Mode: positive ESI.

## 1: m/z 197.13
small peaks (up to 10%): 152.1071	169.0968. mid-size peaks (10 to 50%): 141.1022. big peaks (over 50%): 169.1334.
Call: By mass alone: 169.1334 C9H17N2O+, 169.0968 C8H13N2O2+, 152.1071 C9H14NO+, 141.1022 C7H13N2O+. RT 240 s.

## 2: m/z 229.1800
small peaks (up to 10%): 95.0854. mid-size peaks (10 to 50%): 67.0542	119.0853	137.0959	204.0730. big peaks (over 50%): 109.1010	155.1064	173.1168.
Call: By mass alone: 173.1168 C9H17O3+, 155.1064 C9H15O2+, 109.1010 C8H13+, 67.0542 C5H7+. RT 475 s.

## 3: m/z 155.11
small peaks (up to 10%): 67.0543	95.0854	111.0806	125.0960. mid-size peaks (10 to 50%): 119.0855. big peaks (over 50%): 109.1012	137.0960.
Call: No annotation. RT 481 s.

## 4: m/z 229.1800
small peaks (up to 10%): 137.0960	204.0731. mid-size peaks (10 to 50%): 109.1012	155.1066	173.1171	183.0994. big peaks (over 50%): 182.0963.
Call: By mass alone: 173.1171 C9H17O3+, 155.1066 C9H15O2+, 109.1012 C8H13+. RT 673 s.

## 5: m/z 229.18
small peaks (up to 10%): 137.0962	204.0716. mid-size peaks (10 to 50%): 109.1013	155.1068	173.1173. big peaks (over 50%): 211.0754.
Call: By mass alone: 173.1173 C9H17O3+, 155.1068 C9H15O2+, 109.1013 C8H13+. RT 745 s.

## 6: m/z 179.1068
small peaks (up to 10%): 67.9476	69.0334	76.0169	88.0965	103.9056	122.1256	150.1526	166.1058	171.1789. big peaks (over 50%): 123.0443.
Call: By mass alone: 123.0443 C7H7O2+, 69.0334 C4H5O+. RT 1365 s.

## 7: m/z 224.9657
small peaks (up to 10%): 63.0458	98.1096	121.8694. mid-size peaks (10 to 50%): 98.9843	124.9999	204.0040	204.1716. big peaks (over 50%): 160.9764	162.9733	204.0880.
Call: Likely inorganic or metal-containing ion. (p = 0.80). RT 2315 s.

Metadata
Study organism: Bacteria
Instrument: LTQ Orbitrap
Method: LTQ Orbitrap positive mode
Material: fermentation extract (cells and resin, ethyl acetate)
Strain: isolate KP123
Medium: ISP-2 broth with sea salt
Project: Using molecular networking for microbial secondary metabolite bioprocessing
Tags: Actinomycetes, Bacillus
